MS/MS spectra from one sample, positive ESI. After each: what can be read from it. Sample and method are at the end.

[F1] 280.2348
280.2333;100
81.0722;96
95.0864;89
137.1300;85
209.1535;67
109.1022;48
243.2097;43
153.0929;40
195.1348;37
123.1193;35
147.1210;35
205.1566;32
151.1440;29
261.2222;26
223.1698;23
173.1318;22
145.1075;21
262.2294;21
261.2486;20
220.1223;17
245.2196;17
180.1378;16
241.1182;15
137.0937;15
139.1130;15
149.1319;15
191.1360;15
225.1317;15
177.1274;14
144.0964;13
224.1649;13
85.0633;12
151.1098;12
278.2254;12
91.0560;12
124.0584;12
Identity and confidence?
Best ion formula, uncertain: C18H31O2+. What was isolated is the M+1 isotope of that ion. It comes off at 341 s.

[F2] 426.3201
355.2609;100 C24H35O2+
373.2719;71 C24H37O3+
374.2775;22
406.2618;19
426.3199;18 precursor
143.0860;18 C11H11+
389.2628;16
356.2682;15 C24H36O2+•
391.2780;15
356.2542;14
191.1424;13 C13H19O+
409.3251;12
239.0638;12
410.2975;11
159.1140;11
411.2408;11
282.8740;11
371.2711;11
107.0746;10
199.1479;10 C15H19+
137.0824;10
159.0527;10
408.0875;10
173.1334;9
298.1471;9
424.2874;9
424.1206;9
208.0638;9
352.1576;9
189.1588;8
250.1417;8
117.0753;8
239.2080;8
309.1971;8
413.8717;8
99.0475;8
Best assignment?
C24H44NO5+; most likely C24H40O5 as [M+NH4]+. No structure assigned. Likely class: Steroids and steroid derivatives. Estimated probability 0.75. It comes off at 341 s.

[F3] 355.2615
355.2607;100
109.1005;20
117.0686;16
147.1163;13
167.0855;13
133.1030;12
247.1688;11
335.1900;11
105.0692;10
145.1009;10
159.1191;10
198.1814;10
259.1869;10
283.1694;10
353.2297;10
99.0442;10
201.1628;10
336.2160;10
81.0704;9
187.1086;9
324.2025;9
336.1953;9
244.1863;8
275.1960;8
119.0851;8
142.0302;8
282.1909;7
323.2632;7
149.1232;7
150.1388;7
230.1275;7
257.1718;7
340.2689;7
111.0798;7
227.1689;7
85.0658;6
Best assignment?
Best ion formula, uncertain: C24H35O2+. Possibly formed in the source. It comes off at 342 s.

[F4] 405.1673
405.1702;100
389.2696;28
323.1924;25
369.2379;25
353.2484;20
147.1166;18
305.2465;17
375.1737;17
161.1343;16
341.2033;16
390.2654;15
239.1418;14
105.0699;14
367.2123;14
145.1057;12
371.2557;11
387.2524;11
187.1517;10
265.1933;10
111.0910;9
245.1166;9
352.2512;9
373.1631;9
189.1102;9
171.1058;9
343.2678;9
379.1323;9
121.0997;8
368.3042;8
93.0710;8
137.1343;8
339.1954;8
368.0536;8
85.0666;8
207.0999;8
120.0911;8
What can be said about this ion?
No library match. No confident formula. Fragments with one fitting formula: 147.1166 C11H15+, 111.0910 C6H11N2+, 105.0699 C8H9+. It comes off at 342 s.

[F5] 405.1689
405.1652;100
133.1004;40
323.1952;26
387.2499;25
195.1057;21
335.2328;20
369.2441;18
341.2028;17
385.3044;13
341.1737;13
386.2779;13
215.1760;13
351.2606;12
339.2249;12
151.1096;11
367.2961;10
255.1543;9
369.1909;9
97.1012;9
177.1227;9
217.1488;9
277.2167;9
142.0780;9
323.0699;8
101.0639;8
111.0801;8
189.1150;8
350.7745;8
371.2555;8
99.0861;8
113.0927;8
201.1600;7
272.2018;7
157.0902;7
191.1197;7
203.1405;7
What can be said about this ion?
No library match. No confident formula. Neutral losses: HCl to 369.1909. Fragments with one fitting formula: 133.1004 C10H13+, 97.1012 C7H13+. It comes off at 343 s.

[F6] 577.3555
577.3545;100 precursor
505.3308;27 C24H50NaO9+
506.3361;9
575.3237;6
574.3499;4
499.2926;3
561.3217;3 C26H50NaO11+
575.2566;3
557.3737;3
165.9441;3
222.0929;3
335.1858;3
507.3424;2
505.2785;2
184.0738;2
259.1270;2
539.2398;2
106.0686;2
139.0732;2 C6H12NaO2+
537.2988;2
103.0385;2 C4H7O3+
477.1832;2
142.9348;2
266.1412;2
552.2702;2
562.6086;2
103.0760;2 C5H11O2+
245.1221;2
301.2149;2 C20H29O2+
528.2614;2
164.0738;2
322.0984;2
331.1872;2
385.0857;2
394.6781;2
574.3865;2
Which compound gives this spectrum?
C27H54NaO11+; most likely C27H54O11 as [M+Na]+. No structure assigned. This ion alone may not settle the call. Estimated probability 0.76. It comes off at 343 s.

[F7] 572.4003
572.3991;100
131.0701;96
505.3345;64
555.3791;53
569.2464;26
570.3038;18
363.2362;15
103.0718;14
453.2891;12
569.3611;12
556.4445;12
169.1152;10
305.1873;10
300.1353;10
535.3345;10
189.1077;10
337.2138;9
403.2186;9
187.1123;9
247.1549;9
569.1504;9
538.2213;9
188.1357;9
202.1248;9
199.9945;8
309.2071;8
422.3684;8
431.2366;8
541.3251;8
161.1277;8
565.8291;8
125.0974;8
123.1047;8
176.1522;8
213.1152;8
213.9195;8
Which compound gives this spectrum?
Composition C27H58NO11+; not identified further. This scan alone may not settle the call. It comes off at 343 s.

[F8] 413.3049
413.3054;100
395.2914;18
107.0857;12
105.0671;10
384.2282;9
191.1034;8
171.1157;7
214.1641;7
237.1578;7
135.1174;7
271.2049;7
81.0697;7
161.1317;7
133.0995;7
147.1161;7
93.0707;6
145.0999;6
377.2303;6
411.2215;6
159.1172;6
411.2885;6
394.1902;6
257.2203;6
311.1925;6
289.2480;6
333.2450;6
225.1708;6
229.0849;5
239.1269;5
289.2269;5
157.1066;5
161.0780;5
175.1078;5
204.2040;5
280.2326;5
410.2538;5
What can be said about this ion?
Composition C27H41O3+; not identified further. It comes off at 344 s.

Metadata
Source: Mus musculus
Acquired on: maXis
Sample metadata: health: obese only; antibiotics: none; method: reverse phase C18, ESI positive, maXis Impact HD; treatment: high-fat diet; time: 6 months; genotype: wild type; extract: ethanol-water (9:1); material: feces; strain: C57Bl/6
Dataset: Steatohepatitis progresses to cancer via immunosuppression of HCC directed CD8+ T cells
